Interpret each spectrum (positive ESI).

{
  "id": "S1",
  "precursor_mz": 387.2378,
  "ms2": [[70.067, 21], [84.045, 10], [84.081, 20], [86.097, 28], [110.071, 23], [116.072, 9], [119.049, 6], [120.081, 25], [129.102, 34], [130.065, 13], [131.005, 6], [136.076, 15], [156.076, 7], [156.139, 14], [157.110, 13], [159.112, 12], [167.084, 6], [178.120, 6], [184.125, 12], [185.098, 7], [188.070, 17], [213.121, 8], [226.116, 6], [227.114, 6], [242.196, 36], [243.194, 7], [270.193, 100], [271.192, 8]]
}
Fragments with one fitting formula: 120.081 C8H10N+, 86.097 C5H12N+, 84.081 C5H10N+. Commonly read as 120.081 (phenylalanine immonium), 86.097 (leucine or isoleucine immonium), 84.081 (lysine or pipecolate immonium), though other structures fit. tR 194 s.

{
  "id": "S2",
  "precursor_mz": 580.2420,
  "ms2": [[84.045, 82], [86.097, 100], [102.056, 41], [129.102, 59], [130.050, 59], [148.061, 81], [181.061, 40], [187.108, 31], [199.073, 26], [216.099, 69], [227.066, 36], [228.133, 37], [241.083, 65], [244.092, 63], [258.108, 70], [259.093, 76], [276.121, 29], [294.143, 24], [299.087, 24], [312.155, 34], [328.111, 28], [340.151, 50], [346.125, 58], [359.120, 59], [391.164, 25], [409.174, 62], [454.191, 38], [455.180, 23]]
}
Fragments with one fitting formula: 130.050 C5H8NO3+, 86.097 C5H12N+, 84.045 C4H6NO+. Commonly read as 86.097 (leucine or isoleucine immonium), 84.045 (glutamate or glutamine fragment), though other structures fit. tR 190 s.

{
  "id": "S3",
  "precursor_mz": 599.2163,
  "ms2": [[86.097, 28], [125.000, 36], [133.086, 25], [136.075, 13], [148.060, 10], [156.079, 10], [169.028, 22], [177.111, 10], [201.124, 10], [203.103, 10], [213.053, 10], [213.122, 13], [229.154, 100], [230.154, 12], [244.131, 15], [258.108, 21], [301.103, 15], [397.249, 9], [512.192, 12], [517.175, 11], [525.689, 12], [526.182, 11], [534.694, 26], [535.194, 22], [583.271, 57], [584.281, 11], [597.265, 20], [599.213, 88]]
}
Fragments with one fitting formula: 86.097 C5H12N+. Commonly read as 86.097 (leucine or isoleucine immonium), though other structures fit. tR 191 s.

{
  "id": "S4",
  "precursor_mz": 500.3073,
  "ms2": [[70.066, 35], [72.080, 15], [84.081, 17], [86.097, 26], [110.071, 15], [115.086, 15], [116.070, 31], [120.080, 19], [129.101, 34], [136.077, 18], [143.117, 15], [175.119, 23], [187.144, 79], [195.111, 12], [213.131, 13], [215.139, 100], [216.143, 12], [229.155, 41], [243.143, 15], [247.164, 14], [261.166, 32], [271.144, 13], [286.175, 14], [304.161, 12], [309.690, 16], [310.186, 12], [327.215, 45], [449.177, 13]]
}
C23H42N5O7+; most likely C23H41N5O7 as [M+H]+. No structure assigned. This scan alone may not settle the call. (p = 0.74). tR 194 s.

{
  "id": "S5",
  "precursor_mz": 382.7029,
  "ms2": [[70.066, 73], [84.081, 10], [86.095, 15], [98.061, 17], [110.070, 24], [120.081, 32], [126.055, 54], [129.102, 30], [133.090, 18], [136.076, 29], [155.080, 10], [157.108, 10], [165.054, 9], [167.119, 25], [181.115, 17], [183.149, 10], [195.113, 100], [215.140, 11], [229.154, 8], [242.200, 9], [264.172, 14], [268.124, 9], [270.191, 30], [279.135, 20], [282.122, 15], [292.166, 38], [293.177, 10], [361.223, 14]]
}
Fragments with one fitting formula: 167.119 C9H15N2O+, 120.081 C8H10N+, 84.081 C5H10N+. Commonly read as 120.081 (phenylalanine immonium), though other structures fit. tR 192 s.

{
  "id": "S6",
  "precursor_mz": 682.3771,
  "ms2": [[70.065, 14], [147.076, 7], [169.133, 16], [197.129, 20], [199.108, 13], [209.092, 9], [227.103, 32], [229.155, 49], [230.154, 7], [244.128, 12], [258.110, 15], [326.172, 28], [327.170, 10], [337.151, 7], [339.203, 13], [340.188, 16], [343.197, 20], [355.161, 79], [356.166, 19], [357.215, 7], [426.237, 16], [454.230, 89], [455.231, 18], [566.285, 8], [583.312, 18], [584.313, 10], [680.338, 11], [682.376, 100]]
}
Fragments with one fitting formula: 147.076 C5H11N2O3+, 70.065 C4H8N+. Commonly read as 70.065 (proline immonium), though other structures fit. tR 191 s.

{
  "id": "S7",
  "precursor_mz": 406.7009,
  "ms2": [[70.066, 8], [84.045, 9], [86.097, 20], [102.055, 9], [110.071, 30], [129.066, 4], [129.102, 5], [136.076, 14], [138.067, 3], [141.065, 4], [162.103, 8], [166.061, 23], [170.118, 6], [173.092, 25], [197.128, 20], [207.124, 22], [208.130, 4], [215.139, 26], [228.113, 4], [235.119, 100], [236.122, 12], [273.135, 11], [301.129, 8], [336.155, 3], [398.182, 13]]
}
Fragments with one fitting formula: 173.092 C7H13N2O3+, 110.071 C5H8N3+, 86.097 C5H12N+. Commonly read as 110.071 (histidine immonium), 86.097 (leucine or isoleucine immonium), though other structures fit. tR 187 s.

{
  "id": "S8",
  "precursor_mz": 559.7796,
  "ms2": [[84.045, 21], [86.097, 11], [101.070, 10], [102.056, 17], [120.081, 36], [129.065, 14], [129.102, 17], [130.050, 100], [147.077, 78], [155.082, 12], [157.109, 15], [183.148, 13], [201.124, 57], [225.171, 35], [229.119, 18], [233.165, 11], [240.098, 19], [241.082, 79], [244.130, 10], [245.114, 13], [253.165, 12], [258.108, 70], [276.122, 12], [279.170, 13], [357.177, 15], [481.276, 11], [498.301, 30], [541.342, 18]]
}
Fragments with one fitting formula: 147.077 C5H11N2O3+, 130.050 C5H8NO3+, 120.081 C8H10N+. Commonly read as 120.081 (phenylalanine immonium), though other structures fit. tR 197 s.

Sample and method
Species: Homo sapiens
Acquired on: maXis
Study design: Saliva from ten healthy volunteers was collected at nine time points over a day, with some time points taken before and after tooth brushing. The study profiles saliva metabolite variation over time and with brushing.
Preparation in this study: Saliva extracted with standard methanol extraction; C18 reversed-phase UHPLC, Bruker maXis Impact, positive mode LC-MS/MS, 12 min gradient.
Run details: extract: methanol; treatment: before tooth brushing; time: time point 1; material: saliva
Study: SEED - Saliva Metabolomics
